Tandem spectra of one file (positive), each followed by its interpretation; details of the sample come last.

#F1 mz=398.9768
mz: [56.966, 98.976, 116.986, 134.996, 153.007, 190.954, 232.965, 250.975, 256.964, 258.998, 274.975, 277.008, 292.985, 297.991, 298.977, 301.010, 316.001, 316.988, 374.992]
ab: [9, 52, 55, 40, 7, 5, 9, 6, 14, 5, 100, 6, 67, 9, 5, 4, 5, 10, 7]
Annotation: Likely inorganic or metal-containing ion. Confidence 0.80. Energy setting: 27.5.

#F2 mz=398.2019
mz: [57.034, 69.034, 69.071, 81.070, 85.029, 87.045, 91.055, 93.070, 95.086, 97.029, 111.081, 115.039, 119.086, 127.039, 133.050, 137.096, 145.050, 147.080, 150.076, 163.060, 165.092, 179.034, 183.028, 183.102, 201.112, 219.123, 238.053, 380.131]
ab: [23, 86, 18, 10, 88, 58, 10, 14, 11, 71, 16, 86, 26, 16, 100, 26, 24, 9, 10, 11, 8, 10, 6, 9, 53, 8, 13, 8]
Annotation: Tentatively 3-Methyl-3-butenyl apiosyl-(1->6)-glucoside, C=C(C)CCOC1OC(COC2OCC(O)(CO)C2O)C(O)C(O)C1O or a related isomer (C16H28O10, [M+NH4]+). Confidence 0.50. Energy setting: 27.5.
Annotated peaks: m/z 57.034 C3H5O+; m/z 69.034 C4H5O+; m/z 69.071 C5H9+; m/z 81.070 C6H9+; m/z 85.029 C4H5O2+; m/z 87.045 C4H7O2+; m/z 91.055 C7H7+; m/z 93.070 C7H9+; m/z 95.086 C7H11+; m/z 97.029 C5H5O2+; m/z 111.081 C7H11O+; m/z 115.039 C5H7O3+; m/z 119.086 C9H11+; m/z 127.039 C6H7O3+; m/z 133.050 C5H9O4+; m/z 137.096 C9H13O+; m/z 145.050 C6H9O4+; m/z 147.080 C10H11O+; m/z 150.076 C5H12NO4+; m/z 163.060 C6H11O5+; m/z 165.092 C10H13O2+; m/z 179.034 C9H7O4+; m/z 183.028 C8H7O5+; m/z 183.102 C10H15O3+; m/z 201.112 C10H17O4+; m/z 219.123 C10H19O5+
Structure candidates for C16H28O10 [M+NH4]+, most likely first: 3-Methyl-3-butenyl apiosyl-(1->6)-glucoside, C=C(C)CCOC1OC(COC2OCC(O)(CO)C2O)C(O)C(O)C1O (10%); something else (90%)

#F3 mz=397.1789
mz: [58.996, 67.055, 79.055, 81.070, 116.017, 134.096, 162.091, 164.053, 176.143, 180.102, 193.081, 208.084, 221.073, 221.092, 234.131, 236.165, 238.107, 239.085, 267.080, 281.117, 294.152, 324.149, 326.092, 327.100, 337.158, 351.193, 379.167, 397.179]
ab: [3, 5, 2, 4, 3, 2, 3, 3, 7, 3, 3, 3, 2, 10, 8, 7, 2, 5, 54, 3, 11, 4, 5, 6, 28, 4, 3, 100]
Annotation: Ion C19H29N2O5S+, likely [M+H]+ of C19H28N2O5S; structure open. Confidence 0.83. Energy setting: 27.5.
Annotated peaks: m/z 58.996 C2H3S+; m/z 67.055 C5H7+; m/z 79.055 C6H7+; m/z 81.070 C6H9+; m/z 116.017 C4H6NOS+; m/z 134.096 C9H12N+; m/z 162.091 C10H12NO+; m/z 164.053 C9H10NS+; m/z 176.143 C12H18N+; m/z 180.102 C10H14NO2+; m/z 193.081 C6H13N2O5+; m/z 221.092 C11H13N2O3+; m/z 234.131 C14H20NS+; m/z 236.165 C14H22NO2+; m/z 238.107 C12H16NO4+; m/z 239.085 C11H15N2O2S+; m/z 267.080 C12H15N2O3S+; m/z 294.152 C16H24NO2S+; m/z 337.158 C17H25N2O3S+ loss of C2H4O2; m/z 397.179 C19H29N2O5S+ (precursor)

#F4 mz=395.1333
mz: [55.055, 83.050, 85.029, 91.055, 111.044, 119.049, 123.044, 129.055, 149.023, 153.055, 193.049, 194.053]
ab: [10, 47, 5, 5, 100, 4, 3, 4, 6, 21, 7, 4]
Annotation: Ion C19H23O9+, likely [M+H]+ of C19H22O9; structure open. Confidence 0.90. Energy setting: 27.5.
Annotated peaks: m/z 55.055 C4H7+; m/z 83.050 C5H7O+; m/z 85.029 C4H5O2+; m/z 91.055 C7H7+; m/z 111.044 C6H7O2+; m/z 119.049 C8H7O+; m/z 149.023 C8H5O3+; m/z 153.055 C8H9O3+; m/z 193.049 C10H9O4+
Structure candidates for C19H22O9 [M+H]+, most likely first: CC(=O)OC1C(C)OC(OC(=O)c2ccccc2)C(OC(C)=O)C1OC(C)=O (6%); CC(=O)OC1C(C)OC(Oc2ccc(C=O)cc2)C(OC(C)=O)C1OC(C)=O (4%); something else (90%)

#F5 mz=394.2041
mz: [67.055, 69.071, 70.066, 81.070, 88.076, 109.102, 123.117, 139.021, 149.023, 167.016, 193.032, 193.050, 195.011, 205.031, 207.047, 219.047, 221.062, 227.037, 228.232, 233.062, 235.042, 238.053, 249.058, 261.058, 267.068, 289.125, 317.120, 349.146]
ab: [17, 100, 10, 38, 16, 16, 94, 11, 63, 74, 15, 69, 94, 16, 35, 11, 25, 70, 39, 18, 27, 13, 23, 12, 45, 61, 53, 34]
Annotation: Ion formula probably C21H32NO4S+. Confidence 0.55. Energy setting: 27.5.
Annotated peaks: m/z 67.055 C5H7+; m/z 69.071 C5H9+; m/z 70.066 C4H8N+; m/z 81.070 C6H9+; m/z 88.076 C4H10NO+; m/z 109.102 C8H13+; m/z 123.117 C9H15+; m/z 139.021 C7H7OS+; m/z 149.023 C8H5O3+; m/z 167.016 C8H7O2S+; m/z 193.032 C10H9O2S+; m/z 193.050 C10H9O4+; m/z 195.011 C9H7O3S+; m/z 205.031 C11H9O2S+; m/z 207.047 C11H11O2S+; m/z 219.047 C12H11O2S+; m/z 221.062 C12H13O2S+; m/z 227.037 C10H11O4S+; m/z 235.042 C12H11O3S+; m/z 238.053 C11H12NO3S+; m/z 249.058 C13H13O3S+; m/z 267.068 C13H15O4S+; m/z 289.125 C17H21O2S+; m/z 317.120 C18H21O3S+ loss of C3H11NO; m/z 349.146 C19H25O4S+ loss of C2H7N

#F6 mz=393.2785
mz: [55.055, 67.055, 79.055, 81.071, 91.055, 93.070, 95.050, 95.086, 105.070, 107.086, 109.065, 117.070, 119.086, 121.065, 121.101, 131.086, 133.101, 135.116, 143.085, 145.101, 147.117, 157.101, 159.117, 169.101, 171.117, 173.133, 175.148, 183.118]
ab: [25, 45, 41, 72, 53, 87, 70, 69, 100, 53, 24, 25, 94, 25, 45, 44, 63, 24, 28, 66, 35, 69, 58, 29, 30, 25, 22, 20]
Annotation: Ion C27H37O2+, likely [M+H]+ of C27H36O2; structure open. Likely class: Prenol lipids. Confidence 0.74. Energy setting: 27.5.
Annotated peaks: m/z 55.055 C4H7+; m/z 67.055 C5H7+; m/z 79.055 C6H7+; m/z 81.071 C6H9+; m/z 91.055 C7H7+; m/z 93.070 C7H9+; m/z 95.050 C6H7O+; m/z 95.086 C7H11+; m/z 105.070 C8H9+; m/z 107.086 C8H11+; m/z 109.065 C7H9O+; m/z 117.070 C9H9+; m/z 119.086 C9H11+; m/z 121.065 C8H9O+; m/z 121.101 C9H13+; m/z 131.086 C10H11+; m/z 133.101 C10H13+; m/z 135.116 C10H15+; m/z 143.085 C11H11+; m/z 145.101 C11H13+; m/z 147.117 C11H15+; m/z 157.101 C12H13+; m/z 159.117 C12H15+; m/z 169.101 C13H13+; m/z 171.117 C13H15+; m/z 173.133 C13H17+; m/z 175.148 C13H19+; m/z 183.118 C14H15+
Structure candidates for C27H36O2 [M+H]+, most likely first: 3-hydroxy-10'-apo-alpha-carotenal, CC(C=CC=O)=CC=CC=C(C)C=CC=C(C)C=CC1C(C)=CC(O)CC1(C)C (37%); something else (63%)

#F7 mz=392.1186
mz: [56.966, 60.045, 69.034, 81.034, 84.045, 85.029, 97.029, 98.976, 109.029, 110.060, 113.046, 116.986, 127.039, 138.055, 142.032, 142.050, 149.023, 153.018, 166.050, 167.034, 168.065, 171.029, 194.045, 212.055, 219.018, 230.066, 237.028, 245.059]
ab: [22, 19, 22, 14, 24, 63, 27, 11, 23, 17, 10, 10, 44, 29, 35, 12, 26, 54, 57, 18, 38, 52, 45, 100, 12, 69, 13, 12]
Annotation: Ion C15H22NO11+, likely [M+H]+ of C15H21NO11; structure open. Confidence 0.76. Energy setting: 27.5.
Annotated peaks: m/z 60.045 C2H6NO+; m/z 69.034 C4H5O+; m/z 81.034 C5H5O+; m/z 84.045 C4H6NO+; m/z 85.029 C4H5O2+; m/z 97.029 C5H5O2+; m/z 109.029 C6H5O2+; m/z 110.060 C6H8NO+; m/z 127.039 C6H7O3+; m/z 138.055 C7H8NO2+; m/z 142.050 C6H8NO3+; m/z 149.023 C8H5O3+; m/z 153.018 C7H5O4+; m/z 166.050 C8H8NO3+; m/z 167.034 C8H7O4+; m/z 168.065 C8H10NO3+; m/z 171.029 C7H7O5+; m/z 194.045 C9H8NO4+; m/z 212.055 C9H10NO5+; m/z 230.066 C9H12NO6+

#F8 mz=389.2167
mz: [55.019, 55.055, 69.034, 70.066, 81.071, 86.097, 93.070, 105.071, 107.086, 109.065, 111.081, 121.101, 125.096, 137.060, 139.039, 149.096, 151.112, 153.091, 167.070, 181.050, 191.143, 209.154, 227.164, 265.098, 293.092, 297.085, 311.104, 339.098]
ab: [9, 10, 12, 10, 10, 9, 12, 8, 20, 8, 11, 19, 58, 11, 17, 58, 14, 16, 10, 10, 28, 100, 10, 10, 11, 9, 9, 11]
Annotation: Losses from the precursor: C6H10O5 to 227.164, C6H12O6 to 209.154. Small ions: 151.112 C10H15O+, 149.096 C10H13O+, 139.039 C7H7O3+, 125.096 C8H13O+, 121.101 C9H13+, 111.081 C7H11O+, 107.086 C8H11+, 93.070 C7H9+, 86.097 C5H12N+. Energy setting: 27.5.

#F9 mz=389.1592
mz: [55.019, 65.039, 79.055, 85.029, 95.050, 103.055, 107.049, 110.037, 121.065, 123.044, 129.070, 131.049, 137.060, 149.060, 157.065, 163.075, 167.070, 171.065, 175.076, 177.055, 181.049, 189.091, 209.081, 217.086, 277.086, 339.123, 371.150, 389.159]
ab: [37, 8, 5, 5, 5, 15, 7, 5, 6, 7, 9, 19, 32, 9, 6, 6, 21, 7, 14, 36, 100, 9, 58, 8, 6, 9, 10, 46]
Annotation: Ion C21H25O7+, likely [M+H]+ of C21H24O7; structure open. Likely class: Furanoid lignans. Confidence 0.75. Energy setting: 27.5.
Annotated peaks: m/z 55.019 C3H3O+; m/z 65.039 C5H5+; m/z 79.055 C6H7+; m/z 85.029 C4H5O2+; m/z 95.050 C6H7O+; m/z 103.055 C8H7+; m/z 107.049 C7H7O+; m/z 121.065 C8H9O+; m/z 123.044 C7H7O2+; m/z 129.070 C10H9+; m/z 131.049 C9H7O+; m/z 137.060 C8H9O2+; m/z 149.060 C9H9O2+; m/z 157.065 C11H9O+; m/z 163.075 C10H11O2+; m/z 167.070 C9H11O3+; m/z 171.065 C8H11O4+; m/z 175.076 C11H11O2+; m/z 177.055 C10H9O3+; m/z 181.049 C9H9O4+; m/z 189.091 C12H13O2+; m/z 209.081 C11H13O4+; m/z 217.086 C13H13O3+; m/z 277.086 C18H13O3+; m/z 339.123 C20H19O5+ loss of CH6O2; m/z 371.150 C21H23O6+ loss of H2O; m/z 389.159 C21H25O7+ (precursor)
Structure candidates for C21H24O7 [M+H]+, most likely first: Medioresil, COc1cc(C2OCC3C(c4cc(OC)c(O)c(OC)c4)OCC23)ccc1O (12%); COc1cc(CC2COCC2C(=O)c2cc(OC)c(O)c(OC)c2)ccc1O (in silico) (11%); something else (77%)

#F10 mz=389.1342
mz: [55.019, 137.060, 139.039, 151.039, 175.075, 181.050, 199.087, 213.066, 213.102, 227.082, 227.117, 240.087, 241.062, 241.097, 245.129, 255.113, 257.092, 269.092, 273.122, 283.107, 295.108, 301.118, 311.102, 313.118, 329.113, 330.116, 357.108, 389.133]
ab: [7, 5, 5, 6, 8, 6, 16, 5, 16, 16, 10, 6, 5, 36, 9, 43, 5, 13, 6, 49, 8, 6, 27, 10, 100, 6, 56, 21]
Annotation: Ion C19H21N2O7+, likely [M+H]+ of C19H20N2O7; structure open. Confidence 0.79. Energy setting: 27.5.
Annotated peaks: m/z 55.019 C3H3O+; m/z 137.060 C8H9O2+; m/z 139.039 C7H7O3+; m/z 151.039 C8H7O3+; m/z 175.075 C11H11O2+; m/z 181.050 C9H9O4+; m/z 199.087 C12H11N2O+; m/z 213.066 C12H9N2O2+; m/z 213.102 C13H13N2O+; m/z 227.082 C13H11N2O2+; m/z 227.117 C14H15N2O+; m/z 240.087 C11H14NO5+; m/z 241.062 C13H9N2O3+; m/z 241.097 C14H13N2O2+; m/z 245.129 C14H17N2O2+; m/z 255.113 C15H15N2O2+; m/z 257.092 C14H13N2O3+; m/z 269.092 C15H13N2O3+; m/z 283.107 C16H15N2O3+; m/z 295.108 C17H15N2O3+ loss of C2H6O4; m/z 301.118 C16H17N2O4+ loss of C3H4O3; m/z 311.102 C17H15N2O4+ loss of C2H6O3; m/z 313.118 C17H17N2O4+ loss of C2H4O3; m/z 329.113 C17H17N2O5+ loss of C2H4O2; m/z 357.108 C18H17N2O6+ loss of CH4O; m/z 389.133 C19H21N2O7+ (precursor)

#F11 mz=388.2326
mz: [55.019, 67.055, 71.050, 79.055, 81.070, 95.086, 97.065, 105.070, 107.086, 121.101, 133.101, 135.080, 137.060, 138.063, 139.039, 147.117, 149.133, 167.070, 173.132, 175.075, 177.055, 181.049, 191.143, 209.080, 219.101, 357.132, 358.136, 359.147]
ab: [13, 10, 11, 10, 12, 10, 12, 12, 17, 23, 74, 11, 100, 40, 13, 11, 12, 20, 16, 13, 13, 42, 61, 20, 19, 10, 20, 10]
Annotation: Ion formula probably C19H34NO7+. Confidence 0.77. Energy setting: 27.5.
Annotated peaks: m/z 55.019 C3H3O+; m/z 67.055 C5H7+; m/z 71.050 C4H7O+; m/z 79.055 C6H7+; m/z 81.070 C6H9+; m/z 95.086 C7H11+; m/z 97.065 C6H9O+; m/z 105.070 C8H9+; m/z 107.086 C8H11+; m/z 121.101 C9H13+; m/z 133.101 C10H13+; m/z 135.080 C9H11O+; m/z 137.060 C8H9O2+; m/z 139.039 C7H7O3+; m/z 147.117 C11H15+; m/z 149.133 C11H17+; m/z 167.070 C9H11O3+; m/z 173.132 C13H17+; m/z 175.075 C11H11O2+; m/z 177.055 C10H9O3+; m/z 181.049 C9H9O4+; m/z 191.143 C13H19O+; m/z 209.080 C11H13O4+
Structure candidates for C19H30O7 [M+NH4]+, most likely first: 5-Megastigmen-7-yne-3,9-diol 3-glucoside, CC1=C(C#CC(C)O)C(C)(C)CC(OC2OC(CO)C(O)C(O)C2O)C1 (11%); CC(=O)C=CC1C(C)=CC(OC2OC(CO)C(O)C(O)C2O)CC1(C)C (4%); something else (85%)

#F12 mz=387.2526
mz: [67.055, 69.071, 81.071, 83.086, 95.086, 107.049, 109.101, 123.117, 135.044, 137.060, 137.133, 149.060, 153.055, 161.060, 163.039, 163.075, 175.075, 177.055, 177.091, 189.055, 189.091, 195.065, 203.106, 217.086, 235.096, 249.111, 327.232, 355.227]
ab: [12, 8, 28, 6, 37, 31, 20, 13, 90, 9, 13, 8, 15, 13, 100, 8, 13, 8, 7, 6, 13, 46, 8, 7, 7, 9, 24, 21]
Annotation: Ion C24H35O4+, likely [M+H]+ of C24H34O4; structure open. Likely class: Prenol lipids. Confidence 0.83. Energy setting: 27.5.
Annotated peaks: m/z 67.055 C5H7+; m/z 69.071 C5H9+; m/z 81.071 C6H9+; m/z 83.086 C6H11+; m/z 95.086 C7H11+; m/z 107.049 C7H7O+; m/z 109.101 C8H13+; m/z 123.117 C9H15+; m/z 135.044 C8H7O2+; m/z 137.060 C8H9O2+; m/z 137.133 C10H17+; m/z 149.060 C9H9O2+; m/z 153.055 C8H9O3+; m/z 161.060 C10H9O2+; m/z 163.039 C9H7O3+; m/z 163.075 C10H11O2+; m/z 175.075 C11H11O2+; m/z 177.055 C10H9O3+; m/z 177.091 C11H13O2+; m/z 189.055 C11H9O3+; m/z 189.091 C12H13O2+; m/z 195.065 C10H11O4+; m/z 203.106 C13H15O2+; m/z 217.086 C13H13O3+; m/z 235.096 C13H15O4+; m/z 249.111 C14H17O4+; m/z 327.232 C22H31O2+ loss of C2H4O2; m/z 355.227 C23H31O3+ loss of CH4O
Structure candidates for C24H34O4 [M+H]+, most likely first: COC(=O)c1c(C)cc2c(c1O)CCC(C)(CCC=C(C)CCC=C(C)C)O2 (10%); COC(=O)Cc1cc(O)c(CC=C(C)CCC=C(C)CCC=C(C)C)cc1O (in silico) (10%); Albatrelin A, COC(=O)c1c(O)cc(O)c(CC=C(C)CCC=C(C)CCC=C(C)C)c1C (6%); COC(=O)Cc1cc(O)cc(CC=C(C)CCC=C(C)CCC=C(C)C)c1O (in silico) (4%); something else (70%)

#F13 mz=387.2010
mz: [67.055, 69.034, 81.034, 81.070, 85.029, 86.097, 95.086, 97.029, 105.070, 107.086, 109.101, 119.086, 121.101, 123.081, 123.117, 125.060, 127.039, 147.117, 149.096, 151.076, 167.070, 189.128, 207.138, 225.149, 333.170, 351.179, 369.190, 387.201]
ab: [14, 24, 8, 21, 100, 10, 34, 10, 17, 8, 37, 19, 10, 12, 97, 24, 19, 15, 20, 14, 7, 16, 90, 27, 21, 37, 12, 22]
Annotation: Ion C19H31O8+, likely [M+H]+ of C19H30O8; structure open. Confidence 0.81. Energy setting: 27.5.
Annotated peaks: m/z 67.055 C5H7+; m/z 69.034 C4H5O+; m/z 81.034 C5H5O+; m/z 81.070 C6H9+; m/z 85.029 C4H5O2+; m/z 95.086 C7H11+; m/z 97.029 C5H5O2+; m/z 105.070 C8H9+; m/z 107.086 C8H11+; m/z 109.101 C8H13+; m/z 119.086 C9H11+; m/z 121.101 C9H13+; m/z 123.081 C8H11O+; m/z 123.117 C9H15+; m/z 125.060 C7H9O2+; m/z 127.039 C6H7O3+; m/z 147.117 C11H15+; m/z 149.096 C10H13O+; m/z 151.076 C9H11O2+; m/z 167.070 C9H11O3+; m/z 189.128 C13H17O+; m/z 207.138 C13H19O2+; m/z 225.149 C13H21O3+; m/z 333.170 C19H25O5+ loss of 3 H2O; m/z 387.201 C19H31O8+ (precursor)
Structure candidates for C19H30O8 [M+H]+, most likely first: CC(=O)C=C(O)C1=C(C)CC(OC2OC(CO)C(O)C(O)C2O)CC1(C)C (16%); CC(=O)C=CC12OC1(C)CC(OC1OC(CO)C(O)C(O)C1O)CC2(C)C (4%); something else (80%)

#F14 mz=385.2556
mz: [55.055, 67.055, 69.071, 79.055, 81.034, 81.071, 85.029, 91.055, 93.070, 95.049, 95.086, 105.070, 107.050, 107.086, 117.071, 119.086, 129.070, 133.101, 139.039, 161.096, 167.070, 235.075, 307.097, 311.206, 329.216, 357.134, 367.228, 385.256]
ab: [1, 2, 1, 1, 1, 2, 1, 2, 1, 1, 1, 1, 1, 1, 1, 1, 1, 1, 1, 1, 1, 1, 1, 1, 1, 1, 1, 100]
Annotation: Small ions: 139.039 C7H7O3+, 133.101 C10H13+, 119.086 C9H11+, 107.086 C8H11+, 105.070 C8H9+, 95.049 C6H7O+, 93.070 C7H9+, 91.055 C7H7+. Possible markers: 91.055 (benzyl or tropylium). Energy setting: 27.5.

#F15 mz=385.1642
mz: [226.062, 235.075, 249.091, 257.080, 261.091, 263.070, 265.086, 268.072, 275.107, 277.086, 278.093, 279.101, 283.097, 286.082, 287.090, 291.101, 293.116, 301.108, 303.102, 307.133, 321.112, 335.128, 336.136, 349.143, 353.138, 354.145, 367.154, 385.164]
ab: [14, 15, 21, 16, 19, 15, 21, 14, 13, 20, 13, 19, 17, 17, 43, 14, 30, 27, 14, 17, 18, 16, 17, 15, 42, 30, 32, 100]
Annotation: Ion C22H25O6+, likely [M+H]+ of C22H24O6; structure open. Confidence 0.70. Energy setting: 27.5.
Annotated peaks: m/z 226.062 C14H10O3+•; m/z 235.075 C16H11O2+; m/z 249.091 C17H13O2+; m/z 265.086 C17H13O3+; m/z 275.107 C19H15O2+; m/z 278.093 C18H14O3+•; m/z 279.101 C18H15O3+; m/z 283.097 C17H15O4+; m/z 301.108 C17H17O5+ loss of C5H8O; m/z 303.102 C20H15O3+ loss of C2H10O3; m/z 307.133 C20H19O3+ loss of C2H6O3; m/z 321.112 C20H17O4+ loss of C2H8O2; m/z 335.128 C21H19O4+ loss of CH6O2; m/z 336.136 C21H20O4+•; m/z 353.138 C21H21O5+ loss of CH4O; m/z 367.154 C22H23O5+ loss of H2O; m/z 385.164 C22H25O6+ (precursor)

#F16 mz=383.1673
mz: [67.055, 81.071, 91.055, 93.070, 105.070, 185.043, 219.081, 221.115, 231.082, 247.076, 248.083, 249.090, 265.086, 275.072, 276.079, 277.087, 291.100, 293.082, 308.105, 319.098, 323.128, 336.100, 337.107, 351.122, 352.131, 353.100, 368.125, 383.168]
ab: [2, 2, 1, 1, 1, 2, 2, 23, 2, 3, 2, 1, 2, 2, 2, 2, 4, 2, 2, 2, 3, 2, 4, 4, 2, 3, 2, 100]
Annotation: Ion formula probably C17H28NaO8+. Energy setting: 27.5.

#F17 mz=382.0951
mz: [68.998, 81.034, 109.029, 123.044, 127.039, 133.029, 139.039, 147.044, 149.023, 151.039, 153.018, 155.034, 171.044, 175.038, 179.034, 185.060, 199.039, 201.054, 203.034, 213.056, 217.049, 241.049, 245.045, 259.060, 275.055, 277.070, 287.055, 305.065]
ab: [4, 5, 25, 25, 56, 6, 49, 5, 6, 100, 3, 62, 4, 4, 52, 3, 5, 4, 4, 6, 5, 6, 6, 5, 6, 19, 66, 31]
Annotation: Ion formula probably C17H20NO7S+. Confidence 0.80. Energy setting: 27.5.
Annotated peaks: m/z 68.998 C3HO2+; m/z 81.034 C5H5O+; m/z 109.029 C6H5O2+; m/z 123.044 C7H7O2+; m/z 127.039 C6H7O3+; m/z 133.029 C8H5O2+; m/z 139.039 C7H7O3+; m/z 147.044 C9H7O2+; m/z 149.023 C8H5O3+; m/z 151.039 C8H7O3+; m/z 155.034 C7H7O4+; m/z 171.044 C11H7O2+; m/z 179.034 C9H7O4+; m/z 199.039 C12H7O3+; m/z 213.056 C13H9O3+; m/z 217.049 C12H9O4+; m/z 241.049 C14H9O4+; m/z 245.045 C13H9O5+; m/z 259.060 C14H11O5+; m/z 275.055 C14H11O6+; m/z 277.070 C14H13O6+; m/z 287.055 C15H11O6+ loss of C2H9NOS; m/z 305.065 C15H13O7+ loss of C2H7NS

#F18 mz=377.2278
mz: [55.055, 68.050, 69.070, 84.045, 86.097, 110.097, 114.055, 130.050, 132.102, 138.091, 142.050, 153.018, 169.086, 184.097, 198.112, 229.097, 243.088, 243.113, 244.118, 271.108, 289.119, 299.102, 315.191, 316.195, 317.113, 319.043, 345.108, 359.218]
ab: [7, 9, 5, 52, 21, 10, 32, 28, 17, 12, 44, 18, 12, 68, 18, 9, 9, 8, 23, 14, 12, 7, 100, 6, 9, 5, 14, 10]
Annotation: Ion formula probably C17H33N2O7+. Confidence 0.52. Energy setting: 27.5.
Annotated peaks: m/z 55.055 C4H7+; m/z 68.050 C4H6N+; m/z 69.070 C5H9+; m/z 84.045 C4H6NO+; m/z 86.097 C5H12N+; m/z 110.097 C7H12N+; m/z 114.055 C5H8NO2+; m/z 130.050 C5H8NO3+; m/z 132.102 C6H14NO2+; m/z 138.091 C8H12NO+; m/z 142.050 C6H8NO3+; m/z 153.018 C7H5O4+; m/z 169.086 C9H13O3+; m/z 184.097 C9H14NO3+; m/z 198.112 C10H16NO3+; m/z 244.118 C11H18NO5+; m/z 315.191 C15H27N2O5+ loss of C2H6O2; m/z 359.218 C17H31N2O6+ loss of H2O

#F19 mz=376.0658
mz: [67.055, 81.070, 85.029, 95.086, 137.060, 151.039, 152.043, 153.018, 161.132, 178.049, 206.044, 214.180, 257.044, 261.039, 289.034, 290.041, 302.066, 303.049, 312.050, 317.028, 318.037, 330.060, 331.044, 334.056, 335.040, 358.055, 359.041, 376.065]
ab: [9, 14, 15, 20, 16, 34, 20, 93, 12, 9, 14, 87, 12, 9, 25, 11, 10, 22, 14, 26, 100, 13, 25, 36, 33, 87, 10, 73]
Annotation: Ion formula probably C17H14NO9+. Confidence 0.55. Energy setting: 27.5.
Annotated peaks: m/z 67.055 C5H7+; m/z 85.029 C4H5O2+; m/z 137.060 C8H9O2+; m/z 151.039 C8H7O3+; m/z 153.018 C7H5O4+; m/z 178.049 C9H8NO3+; m/z 206.044 C10H8NO4+; m/z 261.039 C13H9O6+; m/z 289.034 C14H9O7+ loss of C3H5NO2; m/z 302.066 C15H12NO6+ loss of C2H2O3; m/z 303.049 C15H11O7+ loss of C2H3NO2; m/z 312.050 C16H10NO6+ loss of CH2O2 + H2O; m/z 318.037 C15H10O8+•; m/z 331.044 C16H11O8+ loss of CH3NO; m/z 334.056 C15H12NO8+ loss of C2H2O; m/z 335.040 C15H11O9+ loss of C2H3N; m/z 358.055 C17H12NO8+ loss of H2O; m/z 376.065 C17H14NO9+ (precursor)

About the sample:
Study organism: Morella rubra
Acquired on: Q Exactive
Study: Reference metabolome of Morella rubra, several tissues, redundant spectra removed
